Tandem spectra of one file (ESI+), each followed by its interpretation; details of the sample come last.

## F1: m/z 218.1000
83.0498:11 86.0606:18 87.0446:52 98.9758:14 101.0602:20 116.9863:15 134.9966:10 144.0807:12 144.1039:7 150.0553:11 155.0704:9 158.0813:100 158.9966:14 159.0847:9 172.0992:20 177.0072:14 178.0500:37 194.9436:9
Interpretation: Low-mass fragments fit 144.0807 C10H10N+. Formula: undetermined. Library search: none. RT 1.7 min.

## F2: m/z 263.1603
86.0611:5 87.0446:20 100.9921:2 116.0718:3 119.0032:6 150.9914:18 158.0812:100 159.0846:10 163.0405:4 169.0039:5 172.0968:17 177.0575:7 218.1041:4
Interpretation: Precursor loses C3H9NO2 to 172.0968. Low-mass fragments fit 87.0446 C4H7O2+. Ranked ion formulas (unconfirmed): C11H23N2O5+ (score 0.43, explains 41%). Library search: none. RT 1.7 min.

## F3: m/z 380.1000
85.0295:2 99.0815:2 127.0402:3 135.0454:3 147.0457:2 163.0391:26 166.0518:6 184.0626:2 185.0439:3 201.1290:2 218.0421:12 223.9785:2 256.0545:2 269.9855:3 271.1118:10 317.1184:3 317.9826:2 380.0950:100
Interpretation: Formula: undetermined. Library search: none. RT 1.7 min.

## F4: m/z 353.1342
109.0301:2 127.0407:4 135.0461:4 145.0285:7[C9H5O2+] 147.0463:3 159.1018:4[C8H15O3+] 163.0390:100[C9H7O3+] 164.0422:6 260.0959:4 271.1078:5[C15H15N2O3+] 272.0952:3 287.1070:4 290.1023:28[C15H16NO5+] 291.1068:5 300.0873:5[C16H14NO5+] 317.1184:3 318.1031:4 336.1069:13[C16H18NO7+]
Interpretation: C16H21N2O7+; most likely C16H20N2O7 as [M+H]+. No structure assigned. Confidence 0.74. RT 1.7 min.

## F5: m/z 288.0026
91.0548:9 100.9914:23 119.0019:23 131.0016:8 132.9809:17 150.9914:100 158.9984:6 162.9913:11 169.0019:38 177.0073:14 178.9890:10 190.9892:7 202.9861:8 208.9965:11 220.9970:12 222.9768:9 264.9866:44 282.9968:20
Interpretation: Probably not a sample metabolite as such: calcium adduct ion, CaC9H9N2O5Na+. Confidence 0.73. RT 1.8 min.

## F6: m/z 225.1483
81.0706:16[C6H9+] 85.0290:59[C4H5O2+] 95.0860:66[C7H11+] 99.0445:30[C5H7O2+] 107.0859:23[C8H11+] 109.1017:16[C8H13+] 119.0872:16 121.1014:23[C9H13+] 123.0807:35[C8H11O+] 123.1170:75[C9H15+] 125.0963:27[C8H13O+] 149.0962:61[C10H13O+] 158.0835:34 165.0441:18 178.0526:29 180.0654:59 207.1378:28[C13H19O2+] 208.0638:100
Interpretation: C13H21O3+; most likely C13H20O3 as [M+H]+. No structure assigned. Confidence 0.93. RT 1.8 min.

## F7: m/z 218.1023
83.0499:8[C5H7O+] 86.0607:18[C4H8NO+] 87.0446:50[C4H7O2+] 98.9759:14 101.0601:7[C5H9O2+] 116.9862:11 134.9983:7 150.0569:7 155.0706:6[C8H11O3+] 158.0813:100[C7H12NO3+] 158.9967:14 159.0849:9 163.0393:5 172.0968:14[C8H14NO3+] 177.0071:13 178.0499:35 191.1072:5 194.9438:7
Interpretation: C9H16NO5+; most likely C9H15NO5 as [M+H]+. No structure assigned. Confidence 0.82. RT 1.8 min.

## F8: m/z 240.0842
81.0714:7 87.0447:59[C4H7O2+] 98.9769:8 116.9863:7 138.0568:5 158.0814:26[C7H12NO3+] 158.9967:11 166.0501:12[C8H8NO3+] 172.0969:100[C8H14NO3+] 173.1004:12 177.0073:15 178.0503:11 181.0393:5 181.0866:6 194.0087:7 196.0606:26 209.0319:26 224.0555:55
Interpretation: C9H15NNaO5+; most likely C9H15NO5 as [M+Na]+. No structure assigned. This ion alone may not settle the call. Confidence 0.76. RT 1.8 min.

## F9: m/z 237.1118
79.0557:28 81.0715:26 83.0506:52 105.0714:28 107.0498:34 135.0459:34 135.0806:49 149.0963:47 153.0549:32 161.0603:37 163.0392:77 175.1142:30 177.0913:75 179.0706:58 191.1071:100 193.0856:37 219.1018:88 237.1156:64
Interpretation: Precursor loses H2O to 219.1018, CH2O2 to 191.1071, C2H4O2 to 177.0913. Ranked ion formulas (unconfirmed): C13H17O4+ (score 0.89, explains 62%). Top candidate: [M+H]+ of C13H16O4. If C13H17O4+: main product ions: 219.1018 C13H15O3+, 193.0856 C11H13O3+, 191.1071 C12H15O2+, 179.0706 C10H11O3+, 177.0913 C11H13O2+, 163.0392 C9H7O3+, 161.0603 C10H9O2+, 153.0549 C8H9O3+, 149.0963 C10H13O+, 135.0806 C9H11O+, 107.0498 C7H7O+. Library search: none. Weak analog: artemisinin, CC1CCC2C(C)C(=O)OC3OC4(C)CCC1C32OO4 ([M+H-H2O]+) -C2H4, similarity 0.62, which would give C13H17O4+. RT 1.8 min.

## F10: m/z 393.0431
135.0459:5 137.0612:3 145.0305:5 149.0233:14[C8H5O3+] 150.0290:8 163.0390:49[C9H7O3+] 164.0446:6 179.1091:3 185.0210:18[C9H6NaO3+] 197.1202:3 230.9803:3 230.9897:5 231.0112:100[C6H8NaO8+] 232.0143:9 271.1123:7 299.1082:3 317.1165:3 393.0423:6[precursor]
Interpretation: Tentatively 2-O-Caffeoylhydroxycitric acid, O=C(O)CC(O)(C(=O)O)C(OC(=O)C=Cc1ccc(O)c(O)c1)C(=O)O (C15H14O11, [M+Na]+). Confidence 0.58. RT 1.8 min.
Chance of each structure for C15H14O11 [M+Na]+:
2-O-Caffeoylhydroxycitric acid, O=C(O)CC(O)(C(=O)O)C(OC(=O)C=Cc1ccc(O)c(O)c1)C(=O)O (0.58)
not listed (0.42)

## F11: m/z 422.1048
85.0297:4 95.0875:3 166.0517:4 174.0534:7[C8H9NNaO2+] 196.0617:7[C9H10NO4+] 207.1410:4 209.0343:5 224.0553:80[C10H10NO5+] 225.0620:16[C7H13O8+] 225.1514:4 241.0751:3 242.0710:17 251.9739:9 336.1114:12 378.0723:5 378.1226:28 379.1239:5 422.1057:100[precursor]
Interpretation: C17H21NNaO10+; most likely C17H21NO10 as [M+Na]+. No structure assigned. This scan alone may not settle the call. Confidence 0.88. RT 1.8 min.

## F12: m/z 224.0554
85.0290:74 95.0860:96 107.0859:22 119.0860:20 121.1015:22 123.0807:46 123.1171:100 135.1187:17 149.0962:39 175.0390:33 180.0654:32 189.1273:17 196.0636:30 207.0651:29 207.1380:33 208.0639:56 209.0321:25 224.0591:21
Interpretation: The ion is C10H10NO5+. This scan alone may not settle the call. Much of the strong signal is not assigned to this ion. RT 1.8 min.

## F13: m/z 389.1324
89.0603:17[C4H9O2+] 125.0963:13[C8H13O+] 133.0860:13[C6H13O3+] 149.0234:56[C8H5O3+] 149.0962:12[C10H13O+] 153.0910:5[C9H13O2+] 155.0702:7[C8H11O3+] 163.0390:29[C9H7O3+] 164.0425:10 167.0341:6[C8H7O4+] 191.1432:10[C13H19O+] 209.1537:25[C13H21O2+] 210.1605:4 313.1158:51[C15H18N2NaO4+] 314.1191:11 339.0945:5 357.1057:100[C16H18N2NaO6+] 358.1086:23
Interpretation: C17H22N2NaO7+; most likely C17H22N2O7 as [M+Na]+. No structure assigned. This ion alone may not settle the call. Confidence 0.81. RT 1.9 min.

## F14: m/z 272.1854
81.0705:11[C6H9+] 84.0821:5 84.9612:2 87.0453:2 95.0867:1 100.0767:1[C5H10NO+] 103.0251:2 115.0399:4[C5H7O3+] 123.1171:35[C9H15+] 124.1215:1 140.1437:11[C9H18N+] 147.1526:1 163.0289:1 163.0408:1 198.2051:1 272.1856:100[precursor]
Interpretation: [M+H]+ of C14H25NO4; a weak lead is COC(=O)CCC(=O)OC1CC(C)(C)NC(C)(C)C1 or something close to it. Confidence 0.51. RT 1.9 min.
Chance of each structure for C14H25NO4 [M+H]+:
COC(=O)CCC(=O)OC1CC(C)(C)NC(C)(C)C1 (0.38)
CC1(C)CC(OC(=O)CCCC(=O)O)CC(C)(C)N1 (0.37)
not listed (0.25)

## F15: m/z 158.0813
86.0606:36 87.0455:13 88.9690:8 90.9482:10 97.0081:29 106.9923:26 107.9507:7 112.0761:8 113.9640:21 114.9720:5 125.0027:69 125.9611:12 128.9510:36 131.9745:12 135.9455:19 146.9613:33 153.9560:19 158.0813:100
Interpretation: The ion is C7H12NO3+. This ion alone may not settle the call. Much of the strong signal is not assigned to this ion. RT 1.9 min.

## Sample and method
Sample origin: Zea mays
MS platform: Q-Exactive
Method: Q-Exactive LC-MS/MS
Health: infected
Project: 3D-Maize I
Keywords: Maize, Metabolomics, LC-MS/MS
Repository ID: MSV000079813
